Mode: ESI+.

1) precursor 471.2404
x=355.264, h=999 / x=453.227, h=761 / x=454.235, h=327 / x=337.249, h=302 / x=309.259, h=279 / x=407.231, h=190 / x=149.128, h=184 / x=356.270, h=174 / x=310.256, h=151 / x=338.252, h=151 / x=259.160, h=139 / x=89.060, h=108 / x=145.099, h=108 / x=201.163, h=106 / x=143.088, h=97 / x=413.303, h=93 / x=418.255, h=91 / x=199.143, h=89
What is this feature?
Ion formula probably C24H39O7S+. RT = 240 s.
Peak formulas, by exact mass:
m/z 143.088 C8H15S+
m/z 145.099 C11H13+
m/z 201.163 C15H21+
m/z 309.259 C20H37S+
m/z 355.264 C21H39O2S+
m/z 453.227 C24H37O6S+ (H2O lost)

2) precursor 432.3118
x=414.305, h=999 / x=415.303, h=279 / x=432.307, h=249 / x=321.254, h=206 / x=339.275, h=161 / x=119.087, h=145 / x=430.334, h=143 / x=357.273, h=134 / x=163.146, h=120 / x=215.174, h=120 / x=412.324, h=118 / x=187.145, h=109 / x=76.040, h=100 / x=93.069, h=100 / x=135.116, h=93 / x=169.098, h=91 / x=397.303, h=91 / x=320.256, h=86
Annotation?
Ion formula C26H42NO4+; adduct and structure open. RT = 268 s

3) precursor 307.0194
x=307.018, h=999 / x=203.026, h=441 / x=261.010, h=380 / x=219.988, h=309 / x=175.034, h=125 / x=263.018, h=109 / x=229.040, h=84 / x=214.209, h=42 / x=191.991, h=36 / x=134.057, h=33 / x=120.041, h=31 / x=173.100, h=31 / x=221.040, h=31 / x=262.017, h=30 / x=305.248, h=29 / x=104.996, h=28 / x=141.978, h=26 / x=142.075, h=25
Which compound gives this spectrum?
Likely formula C13H10N2O3S2 ([M+H]+, ion C13H11N2O3S2+). Class: Carboxylic acids and derivatives. This scan alone may not settle the call. RT = 255 s.
Peak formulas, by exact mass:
m/z 141.978 C5H4NS2+
m/z 203.026 C10H7N2OS+
m/z 219.988 C10H6NOS2+ (C3H5NO2 lost)
m/z 307.018 precursor
Possible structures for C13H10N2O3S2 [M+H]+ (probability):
O=C(O)C1CSC(c2csc(-c3ccccc3O)n2)=N1, p=48%
C=COc1ccc2nc(C3=NC(C(=O)O)CS3)sc2c1, p=5%
O=C(O)C1CSC(C=Cc2nc3ccc(O)cc3s2)=N1, p=3%
none of these, p=44%

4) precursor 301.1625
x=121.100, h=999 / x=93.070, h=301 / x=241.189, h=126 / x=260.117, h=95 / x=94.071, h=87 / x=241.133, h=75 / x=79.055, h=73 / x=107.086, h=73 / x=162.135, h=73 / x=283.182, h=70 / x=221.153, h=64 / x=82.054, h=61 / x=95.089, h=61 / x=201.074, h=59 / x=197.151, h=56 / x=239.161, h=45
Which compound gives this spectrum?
Likely formula C15H24O6 ([M+H]+, ion C15H25O6+). This scan alone may not settle the call. RT = 277 s.
Peak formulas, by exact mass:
m/z 79.055 C6H7+
m/z 93.070 C7H9+
m/z 107.086 C8H11+
m/z 121.100 C9H13+
m/z 201.074 C9H13O5+
m/z 221.153 C14H21O2+ (CH4O4 lost)

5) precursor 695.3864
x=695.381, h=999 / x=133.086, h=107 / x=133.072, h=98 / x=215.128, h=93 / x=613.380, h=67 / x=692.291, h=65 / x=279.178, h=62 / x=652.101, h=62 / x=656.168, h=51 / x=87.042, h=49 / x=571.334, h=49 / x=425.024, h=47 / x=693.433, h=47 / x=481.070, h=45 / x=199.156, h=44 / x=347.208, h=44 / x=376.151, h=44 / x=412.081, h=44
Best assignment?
Ion formula probably C31H60NaO15+. This ion alone may not settle the call. RT = 237 s

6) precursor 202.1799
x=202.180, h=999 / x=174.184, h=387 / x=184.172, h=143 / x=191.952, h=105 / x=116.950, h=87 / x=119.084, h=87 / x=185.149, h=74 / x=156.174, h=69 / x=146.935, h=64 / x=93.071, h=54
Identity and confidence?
Ion formula C11H24NO2+; adduct and structure open. RT = 261 s

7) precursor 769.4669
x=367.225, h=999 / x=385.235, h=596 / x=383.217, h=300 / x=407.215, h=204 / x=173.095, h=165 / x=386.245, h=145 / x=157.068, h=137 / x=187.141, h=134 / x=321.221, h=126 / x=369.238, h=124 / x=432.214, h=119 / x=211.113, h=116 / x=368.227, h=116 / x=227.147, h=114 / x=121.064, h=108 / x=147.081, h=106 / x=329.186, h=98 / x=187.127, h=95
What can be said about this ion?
Ion formula probably C48H65O8+. This ion alone may not settle the call. RT = 276 s.
Peak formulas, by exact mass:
m/z 121.064 C8H9O+
m/z 173.095 C12H13O+
m/z 321.221 C23H29O+
m/z 329.186 C24H25O+
m/z 367.225 C24H31O3+
m/z 369.238 C24H33O3+
m/z 383.217 C24H31O4+
m/z 385.235 C24H33O4+

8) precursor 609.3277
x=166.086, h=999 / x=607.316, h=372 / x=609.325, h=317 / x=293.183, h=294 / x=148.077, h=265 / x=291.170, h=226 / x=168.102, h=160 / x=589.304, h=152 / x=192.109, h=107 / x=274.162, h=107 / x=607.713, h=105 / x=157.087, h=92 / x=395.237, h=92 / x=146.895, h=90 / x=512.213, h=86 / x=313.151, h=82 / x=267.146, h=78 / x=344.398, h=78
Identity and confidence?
Likely formula C33H44N4O7 ([M+H]+, ion C33H45N4O7+). This scan alone may not settle the call. RT = 254 s.
Peak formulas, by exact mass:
m/z 166.086 C9H12NO2+
m/z 168.102 C9H14NO2+
m/z 291.170 C16H23N2O3+
m/z 395.237 C29H31O+
m/z 609.325 precursor
Possible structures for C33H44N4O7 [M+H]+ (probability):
CCC1=C(C)C(Cc2[nH]c(Cc3[nH]c(CC4NC(=O)C(C)=C4CCO)c(C)c3CCC(=O)O)c(CCC(=O)O)c2C)NC1=O, p=25%
CC=C1C(=O)NC(Cc2[nH]c(Cc3[nH]c(=CC4NC(=O)C(C)C4CC)c(=CO)c3CCC(=O)O)c(CCC(=O)O)c2C)C1C, p=3%
CCC1C(=O)NC(Cc2[nH]c(Cc3[nH]c(C=C4NC(=O)C(C)C4CC)c(C)c3CCC(=O)O)c(CCC(=O)O)c2C)C1=CO, p=3%
none of these, p=69%

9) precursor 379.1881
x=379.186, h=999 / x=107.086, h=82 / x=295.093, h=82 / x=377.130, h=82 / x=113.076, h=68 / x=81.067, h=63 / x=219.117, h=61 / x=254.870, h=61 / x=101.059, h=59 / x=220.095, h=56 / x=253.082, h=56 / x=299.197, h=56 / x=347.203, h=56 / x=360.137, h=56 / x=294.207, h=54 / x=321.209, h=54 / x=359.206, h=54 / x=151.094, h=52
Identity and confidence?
Ion formula probably C22H28NaO4+. This ion alone may not settle the call. RT = 249 s

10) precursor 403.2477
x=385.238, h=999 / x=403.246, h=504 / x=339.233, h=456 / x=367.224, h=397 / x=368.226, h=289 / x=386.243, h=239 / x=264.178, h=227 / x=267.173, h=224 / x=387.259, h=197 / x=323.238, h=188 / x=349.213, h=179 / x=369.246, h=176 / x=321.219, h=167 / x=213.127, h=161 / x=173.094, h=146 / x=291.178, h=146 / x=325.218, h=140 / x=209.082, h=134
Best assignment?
Likely formula C24H34O5 ([M+H]+, ion C24H35O5+). Class: Steroids and steroid derivatives. RT = 239 s.
Peak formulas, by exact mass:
m/z 173.094 C12H13O+
m/z 213.127 C15H17O+
m/z 267.173 C19H23O+
m/z 321.219 C23H29O+ (CH6O4 lost)
m/z 323.238 C23H31O+ (CH4O4 lost)
m/z 339.233 C23H31O2+ (CH2O2 + H2O lost)
m/z 349.213 C24H29O2+ (3 H2O lost)
m/z 367.224 C24H31O3+ (2 H2O lost)
m/z 385.238 C24H33O4+ (H2O lost)
m/z 403.246 precursor
Possible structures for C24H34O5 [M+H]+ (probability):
Dehydrocholic acid, CC(CCC(=O)O)C1CCC2C3C(=O)CC4CC(=O)CCC4(C)C3CC(=O)C12C, p=48%
CC(CCC(=O)O)C1CCC2C3CC(=O)C4CC(=O)CCC4(C)C3CC(=O)C12C, p=3%
CC(C=CC(=O)O)C1CCC2C3C(=O)C(=O)C4CC(O)CCC4(C)C3CCC12C (in silico), p=3%
none of these, p=46%

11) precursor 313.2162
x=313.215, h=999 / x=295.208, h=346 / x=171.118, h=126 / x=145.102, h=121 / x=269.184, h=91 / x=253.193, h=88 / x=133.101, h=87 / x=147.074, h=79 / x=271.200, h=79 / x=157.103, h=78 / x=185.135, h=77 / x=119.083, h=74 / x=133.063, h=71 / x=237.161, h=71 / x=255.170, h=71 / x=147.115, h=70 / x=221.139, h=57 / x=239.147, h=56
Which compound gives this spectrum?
Likely formula C21H28O2 ([M+H]+, ion C21H29O2+). RT = 257 s

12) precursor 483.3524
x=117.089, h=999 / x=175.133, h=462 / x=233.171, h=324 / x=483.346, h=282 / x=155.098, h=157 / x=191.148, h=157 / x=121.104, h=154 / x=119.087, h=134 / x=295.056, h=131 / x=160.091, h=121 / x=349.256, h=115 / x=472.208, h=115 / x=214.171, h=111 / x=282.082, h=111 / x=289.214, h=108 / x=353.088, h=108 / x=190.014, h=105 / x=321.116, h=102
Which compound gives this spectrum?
Likely PPG (8), CC(O)COC(C)COC(C)COC(C)COC(C)COC(C)COC(C)COC(C)CO (C24H50O9, [M+H]+). RT = 263 s

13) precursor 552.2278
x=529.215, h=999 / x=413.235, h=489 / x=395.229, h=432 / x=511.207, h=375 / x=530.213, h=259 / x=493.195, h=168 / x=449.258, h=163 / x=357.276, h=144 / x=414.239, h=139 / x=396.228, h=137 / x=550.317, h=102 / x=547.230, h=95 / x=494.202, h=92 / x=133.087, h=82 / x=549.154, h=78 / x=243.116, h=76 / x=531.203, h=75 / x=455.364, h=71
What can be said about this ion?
No confident formula. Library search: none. RT = 251 s

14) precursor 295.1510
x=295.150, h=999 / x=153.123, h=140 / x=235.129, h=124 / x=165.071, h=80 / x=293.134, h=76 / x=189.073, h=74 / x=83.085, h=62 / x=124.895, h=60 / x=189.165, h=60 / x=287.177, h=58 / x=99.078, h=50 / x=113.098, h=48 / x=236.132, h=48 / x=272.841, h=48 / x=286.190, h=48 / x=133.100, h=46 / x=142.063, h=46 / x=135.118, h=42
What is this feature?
Ion formula probably C14H24NaO5+. This scan alone may not settle the call. RT = 260 s

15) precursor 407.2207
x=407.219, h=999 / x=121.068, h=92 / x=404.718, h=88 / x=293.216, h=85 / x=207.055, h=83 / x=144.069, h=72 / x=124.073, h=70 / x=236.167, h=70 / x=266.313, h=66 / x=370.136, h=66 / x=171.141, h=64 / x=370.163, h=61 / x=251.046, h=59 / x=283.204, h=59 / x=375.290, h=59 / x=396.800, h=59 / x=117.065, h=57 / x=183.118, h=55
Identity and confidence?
Ion formula C24H32NaO4+; adduct and structure open. This ion alone may not settle the call. RT = 275 s

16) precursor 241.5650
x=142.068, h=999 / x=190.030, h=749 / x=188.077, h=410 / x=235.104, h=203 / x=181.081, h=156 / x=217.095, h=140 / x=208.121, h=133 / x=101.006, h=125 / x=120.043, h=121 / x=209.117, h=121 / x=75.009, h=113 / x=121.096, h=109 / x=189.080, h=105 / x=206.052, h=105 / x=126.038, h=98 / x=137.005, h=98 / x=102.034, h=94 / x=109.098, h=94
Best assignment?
No confident formula. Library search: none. RT = 271 s

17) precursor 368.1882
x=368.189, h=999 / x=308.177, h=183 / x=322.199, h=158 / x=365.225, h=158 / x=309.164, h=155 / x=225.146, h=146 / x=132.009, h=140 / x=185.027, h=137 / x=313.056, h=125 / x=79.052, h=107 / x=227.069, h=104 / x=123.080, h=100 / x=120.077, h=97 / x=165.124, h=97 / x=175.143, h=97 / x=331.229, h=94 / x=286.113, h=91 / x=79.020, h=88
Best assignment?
Ion formula C19H30NO4S+; adduct and structure open. This scan alone may not settle the call. RT = 266 s

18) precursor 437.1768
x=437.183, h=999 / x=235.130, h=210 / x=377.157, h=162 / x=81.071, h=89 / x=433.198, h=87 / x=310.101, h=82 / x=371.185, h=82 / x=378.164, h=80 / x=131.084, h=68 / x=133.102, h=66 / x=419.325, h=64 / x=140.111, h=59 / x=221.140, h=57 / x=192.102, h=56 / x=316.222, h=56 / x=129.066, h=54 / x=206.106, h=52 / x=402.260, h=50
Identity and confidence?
Neutral losses: C2H4O2 to 377.157. Low-mass fragments fit 81.071 C6H9+. No confident formula. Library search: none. RT = 255 s

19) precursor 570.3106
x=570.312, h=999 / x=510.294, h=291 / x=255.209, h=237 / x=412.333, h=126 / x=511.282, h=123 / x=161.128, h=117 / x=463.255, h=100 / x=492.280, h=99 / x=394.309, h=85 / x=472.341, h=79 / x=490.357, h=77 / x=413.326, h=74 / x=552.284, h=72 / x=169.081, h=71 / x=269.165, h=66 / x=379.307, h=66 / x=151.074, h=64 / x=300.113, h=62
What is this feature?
Ion formula C29H48NO8S+; adduct and structure open. This scan alone may not settle the call. RT = 238 s

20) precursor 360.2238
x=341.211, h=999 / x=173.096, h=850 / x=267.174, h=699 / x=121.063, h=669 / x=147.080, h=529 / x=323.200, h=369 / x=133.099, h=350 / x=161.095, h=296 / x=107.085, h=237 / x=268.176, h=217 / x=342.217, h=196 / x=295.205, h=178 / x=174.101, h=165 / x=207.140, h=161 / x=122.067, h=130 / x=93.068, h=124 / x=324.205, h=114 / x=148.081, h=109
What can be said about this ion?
Low-mass fragments fit 107.085 C8H11+. No confident formula. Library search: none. RT = 246 s

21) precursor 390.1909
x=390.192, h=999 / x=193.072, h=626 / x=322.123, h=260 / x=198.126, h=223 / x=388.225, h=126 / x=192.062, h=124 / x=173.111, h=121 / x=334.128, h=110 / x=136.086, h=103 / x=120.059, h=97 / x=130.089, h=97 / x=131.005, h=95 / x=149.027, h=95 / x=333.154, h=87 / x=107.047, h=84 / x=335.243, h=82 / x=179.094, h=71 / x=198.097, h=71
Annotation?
Tentatively Roquefortine C, C=CC(C)(C)C12CC3C(O)=NC(=Cc4cnc[nH]4)C(=O)N3C1Nc1ccccc12 (C22H23N5O2, [M+H]+). RT = 246 s.
Peak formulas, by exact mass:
m/z 136.086 C7H10N3+
m/z 193.072 C8H9N4O2+
m/z 198.097 C7H12N5O2+
m/z 198.126 C14H16N+
m/z 334.128 C18H16N5O2+ (C4H8 lost)
m/z 390.192 precursor
Possible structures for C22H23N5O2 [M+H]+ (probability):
Roquefortine C, C=CC(C)(C)C12CC3C(O)=NC(=Cc4cnc[nH]4)C(=O)N3C1Nc1ccccc12, p=51%
none of these, p=49%

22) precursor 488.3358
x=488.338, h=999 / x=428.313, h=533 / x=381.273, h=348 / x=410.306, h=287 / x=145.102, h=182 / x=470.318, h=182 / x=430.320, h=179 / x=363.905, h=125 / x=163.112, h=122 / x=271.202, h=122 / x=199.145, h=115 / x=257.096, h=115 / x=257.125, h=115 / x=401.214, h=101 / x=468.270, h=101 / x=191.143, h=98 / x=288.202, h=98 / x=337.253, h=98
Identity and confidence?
Ion formula probably C29H46NO5+. This scan alone may not settle the call. RT = 269 s

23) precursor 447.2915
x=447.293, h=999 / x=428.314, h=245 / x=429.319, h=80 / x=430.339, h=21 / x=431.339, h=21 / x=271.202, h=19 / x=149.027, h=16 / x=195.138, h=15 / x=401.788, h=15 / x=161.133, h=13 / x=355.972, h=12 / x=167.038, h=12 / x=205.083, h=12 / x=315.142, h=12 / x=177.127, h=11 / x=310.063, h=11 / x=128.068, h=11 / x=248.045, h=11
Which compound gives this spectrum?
Ion formula probably C21H44NaO8+. This ion alone may not settle the call. RT = 244 s

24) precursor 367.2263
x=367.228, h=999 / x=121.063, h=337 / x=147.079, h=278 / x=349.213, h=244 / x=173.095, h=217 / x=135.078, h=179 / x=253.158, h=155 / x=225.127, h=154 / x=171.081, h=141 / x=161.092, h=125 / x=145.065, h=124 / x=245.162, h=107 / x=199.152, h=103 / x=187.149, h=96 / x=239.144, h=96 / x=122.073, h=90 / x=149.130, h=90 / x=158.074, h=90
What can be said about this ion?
Ion formula C24H31O3+; adduct and structure open. RT = 275 s

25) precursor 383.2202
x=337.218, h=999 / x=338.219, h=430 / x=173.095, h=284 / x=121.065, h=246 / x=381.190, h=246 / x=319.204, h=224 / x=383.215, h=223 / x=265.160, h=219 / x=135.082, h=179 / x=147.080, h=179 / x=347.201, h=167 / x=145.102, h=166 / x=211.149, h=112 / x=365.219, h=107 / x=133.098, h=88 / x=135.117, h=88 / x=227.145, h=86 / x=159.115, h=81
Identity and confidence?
Ion formula C24H31O4+; adduct and structure open. This scan alone may not settle the call. RT = 272 s

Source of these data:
Organism: Homo sapiens
Instrument: maXis
Study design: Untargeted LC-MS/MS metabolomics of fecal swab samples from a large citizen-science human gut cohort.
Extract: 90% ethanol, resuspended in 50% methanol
Material: feces
Clinical group: unhealthy (not otherwise specified)
Dataset: AmericanGut3K dataset
